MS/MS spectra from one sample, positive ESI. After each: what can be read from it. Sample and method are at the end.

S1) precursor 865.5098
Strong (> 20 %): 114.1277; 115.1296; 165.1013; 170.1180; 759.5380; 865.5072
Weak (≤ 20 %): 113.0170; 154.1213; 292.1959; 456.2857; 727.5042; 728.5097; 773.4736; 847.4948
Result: Low-mass fragments fit 170.1180 C9H16NO2+, 114.1277 C7H16N+. Observed at 2.9 min.

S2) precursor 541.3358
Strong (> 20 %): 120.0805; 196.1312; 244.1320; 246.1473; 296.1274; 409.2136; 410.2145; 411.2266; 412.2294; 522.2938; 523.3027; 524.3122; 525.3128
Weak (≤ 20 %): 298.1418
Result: Tentative formulas, best first: C28H46N4NaO5+ (score 0.10, explains 83%). Low-mass fragments fit 120.0805 C8H10N+. Often a marker: 120.0805 (phenylalanine immonium); isomers are possible. Observed at 3.0 min.

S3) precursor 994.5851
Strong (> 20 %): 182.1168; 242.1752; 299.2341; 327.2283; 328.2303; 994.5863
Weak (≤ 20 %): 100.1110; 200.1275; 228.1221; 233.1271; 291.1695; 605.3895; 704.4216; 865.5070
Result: Low-mass fragments fit 100.1110 C6H14N+. Observed at 3.1 min.

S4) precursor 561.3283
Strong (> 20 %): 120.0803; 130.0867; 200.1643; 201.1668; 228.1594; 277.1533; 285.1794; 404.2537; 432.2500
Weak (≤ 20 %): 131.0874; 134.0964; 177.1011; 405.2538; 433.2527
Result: Low-mass fragments fit 134.0964 C9H12N+, 130.0867 C6H12NO2+, 120.0803 C8H10N+. Often a marker: 120.0803 (phenylalanine immonium); isomers are possible. Observed at 3.3 min.

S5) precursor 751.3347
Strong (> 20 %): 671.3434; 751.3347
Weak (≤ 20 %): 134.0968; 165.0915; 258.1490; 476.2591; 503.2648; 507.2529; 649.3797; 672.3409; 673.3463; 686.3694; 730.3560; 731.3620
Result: Low-mass fragments fit 134.0968 C9H12N+. Observed at 3.7 min.

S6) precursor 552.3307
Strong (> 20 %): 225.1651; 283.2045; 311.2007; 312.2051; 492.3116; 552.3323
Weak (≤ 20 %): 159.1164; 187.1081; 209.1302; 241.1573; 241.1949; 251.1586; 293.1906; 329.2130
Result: Low-mass fragments fit 159.1164 C12H15+. Observed at 3.9 min.

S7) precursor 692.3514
Strong (> 20 %): 114.0921 [C6H12NO+]; 142.0874; 242.1402; 327.1938; 328.1953; 488.2779
Weak (≤ 20 %): 143.0897; 168.1020 [C9H14NO2+]; 216.1025 [C13H14NO2+]; 243.1426; 489.2800; 692.3489 [C37H50N5O6S+ precursor]
Result: Ion formula probably C37H50N5O6S+. This ion alone may not settle the call. Observed at 4.1 min.

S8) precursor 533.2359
Strong (> 20 %): 337.1752 [C20H26NaO3+]; 445.2177 [C23H34NaO7+ (C3H4O3 lost)]; 473.2159; 533.2357 [C26H38NaO10+ precursor]
Weak (≤ 20 %): 121.0964; 163.1115 [C11H15O+]; 215.1059 [C14H15O2+]; 259.0925 [C13H16NaO4+]; 309.1863 [C21H25O2+]; 369.1981; 396.1882 [C22H29NaO5+•]; 397.1966 [C22H30NaO5+]; 398.2028; 413.1881
Result: Ion formula probably C26H38NaO10+. Observed at 4.7 min.

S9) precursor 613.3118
Strong (> 20 %): 613.3116 [C32H42N6NaO5+ precursor]
Weak (≤ 20 %): 153.0521; 167.0738 [C12H9N+•]; 231.0984; 279.1904; 339.1877; 357.2027; 433.2000; 453.2375; 454.2281; 483.2478; 484.2522; 485.2442; 583.2992 [C31H40N6NaO4+ (CH2O lost)]
Result: Ion formula probably C32H42N6NaO5+. A better scan would help confirm this. Observed at 5.4 min.

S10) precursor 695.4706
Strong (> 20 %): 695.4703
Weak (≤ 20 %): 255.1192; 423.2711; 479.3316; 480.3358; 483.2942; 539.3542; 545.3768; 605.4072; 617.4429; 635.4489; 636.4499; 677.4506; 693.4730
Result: Precursor loses C2H4O2 to 635.4489. Observed at 5.7 min.

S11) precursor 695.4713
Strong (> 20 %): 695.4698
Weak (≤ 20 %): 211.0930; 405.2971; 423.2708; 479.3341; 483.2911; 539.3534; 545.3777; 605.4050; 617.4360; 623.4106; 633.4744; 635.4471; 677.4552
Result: Tentative formulas, best first: C37H68NaO10+ (score 0.13, explains 92%). Precursor loses C2H4O2 to 635.4471. Observed at 6.8 min.

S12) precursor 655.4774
Strong (> 20 %): 135.1168 [C10H15+]; 139.1115 [C9H15O+]; 153.0908 [C9H13O2+]; 163.1473 [C12H19+]; 171.1013 [C9H15O3+]; 347.2574 [C22H35O3+]; 365.2683 [C22H37O4+]; 403.3200 [C26H43O3+]; 443.3030 [C24H43O7+]; 461.3102 [C24H45O8+]; 481.3516 [C28H49O6+]; 499.3616 [C28H51O7+]; 565.4077 [C33H57O7+ (C4H10O2 lost)]; 583.4203 [C33H59O8+ (C4H8O lost)]
Result: Ion formula probably C37H67O9+. Observed at 6.8 min.

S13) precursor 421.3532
Strong (> 20 %): 133.0862; 177.1122; 239.1498 [C10H23O6+]
Weak (≤ 20 %): 135.1197; 151.0966 [C6H15O4+]; 155.0682; 175.1108; 195.1208; 239.1852; 240.1514; 241.1587; 299.1999; 317.2108; 376.2469
Result: Likely formula C23H48O6 ([M+H]+, ion C23H49O6+). Likely class: Organooxygen compounds. Observed at 7.2 min.
Ranked candidates for C23H48O6 [M+H]+: CCCCCCCCCCCC(C)OCCOCCOCCOCCOCCO (in silico) 0.08 | 2-[2-[2-[2-(2-tridecoxyethoxy)ethoxy]ethoxy]ethoxy]ethanol, CCCCCCCCCCCCCOCCOCCOCCOCCOCCO 0.07 | CCCCCCCCCC(CCC)OCCOCCOCCOCCOCCO 0.04 | something else 0.81

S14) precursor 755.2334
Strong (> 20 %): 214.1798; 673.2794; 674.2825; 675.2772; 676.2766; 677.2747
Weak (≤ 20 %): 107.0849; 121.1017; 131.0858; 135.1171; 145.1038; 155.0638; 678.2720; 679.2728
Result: Precursor loses SO3 to 675.2772. Low-mass fragments fit 135.1171 C10H15+, 131.0858 C10H11+, 121.1017 C9H13+, 107.0849 C8H11+. Observed at 7.6 min.

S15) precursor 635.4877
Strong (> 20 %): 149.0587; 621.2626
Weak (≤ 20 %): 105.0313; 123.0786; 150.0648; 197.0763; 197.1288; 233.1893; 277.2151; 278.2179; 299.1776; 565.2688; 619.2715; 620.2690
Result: Tentative formulas, best first: C36H68NaO7+ (score 0.12, explains 52%). Observed at 8.0 min.

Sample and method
Organism or sample type: Cyanobacteria
Instrument: maXis
Data set: Cyanobacteria Plate 32 33 34
